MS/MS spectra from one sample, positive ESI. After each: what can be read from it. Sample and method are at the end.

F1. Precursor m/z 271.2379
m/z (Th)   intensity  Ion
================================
70.0648    3
72.0799    8          C4H10N+
73.0521    4
81.0698    2
82.0647    19         C5H8N+
83.0725    17
84.0794    4
85.0758    13         C4H9N2+
86.0598    9          C4H8NO+
88.0754    4
95.0852    4
99.0915    100        C5H11N2+
100.0755   12         C5H10NO+
100.0978   24
101.1029   3
117.1023   7          C5H13N2O+
127.0867   4
142.1228   4
155.1432   6          C10H19O+
172.1702   7          C10H22NO+ (loss of C5H9NO)
185.1780   4
211.1811   6          C12H23N2O+ (loss of C3H8O)
235.2169   5          C15H27N2+ (loss of 2 H2O)
237.2329   3
253.2280   9          C15H29N2O+ (loss of H2O)
254.2354   31
255.2391   9
271.2390   4          C15H31N2O2+ (precursor)
Annotation: C15H31N2O2+; most likely C15H30N2O2 as [M+H]+. No structure assigned. Elutes at 639 s.

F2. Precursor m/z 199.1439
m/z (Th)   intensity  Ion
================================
69.0700    3          C5H9+
80.0497    3          C5H6N+
82.0642    3          C5H8N+
95.0602    11         C5H7N2+
96.0808    5          C6H10N+
97.0771    3
107.0589   2
109.0761   3          C6H9N2+ (loss of C4H10O2)
109.1013   3          C8H13+ (loss of C2H6N2O2)
122.0843   2          C7H10N2+•
123.0917   21         C7H11N2+ (loss of C3H8O2)
125.0707   2          C6H9N2O+ (loss of C4H10O)
127.0860   6          C6H11N2O+ (loss of C4H8O)
131.0807   4          C5H11N2O2+ (loss of C5H8)
135.0912   2          C8H11N2+ (loss of C2H8O2)
137.1072   4          C8H13N2+ (loss of C2H6O2)
139.0864   7          C7H11N2O+ (loss of C3H8O)
140.0943   9
151.1494   2
157.0972   5          C7H13N2O2+ (loss of C3H6)
163.1227   11         C10H15N2+ (loss of 2 H2O)
165.1392   5
197.1290   5
197.1538   4
199.1442   100        C10H19N2O2+ (precursor)
Annotation: Ion formula probably C10H19N2O2+. Elutes at 632 s.

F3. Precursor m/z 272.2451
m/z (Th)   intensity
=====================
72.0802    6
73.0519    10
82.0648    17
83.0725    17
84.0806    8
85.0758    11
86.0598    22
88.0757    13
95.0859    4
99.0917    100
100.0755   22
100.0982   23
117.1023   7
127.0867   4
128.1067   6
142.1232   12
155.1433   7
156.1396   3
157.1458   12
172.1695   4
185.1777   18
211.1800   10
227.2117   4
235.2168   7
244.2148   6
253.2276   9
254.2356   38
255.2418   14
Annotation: Small ions: 117.1023 C5H13N2O+, 99.0917 C5H11N2+, 85.0758 C4H9N2+, 72.0802 C4H10N+. Elutes at 637 s.

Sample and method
Source: Burkholderia cenocepacia
Mass spectrometer: impact II
Medium: M9 minimal medium
Strain: K56-2
Method: positive mode, impact II
Genotype: wild type
Extract: ethyl acetate
Data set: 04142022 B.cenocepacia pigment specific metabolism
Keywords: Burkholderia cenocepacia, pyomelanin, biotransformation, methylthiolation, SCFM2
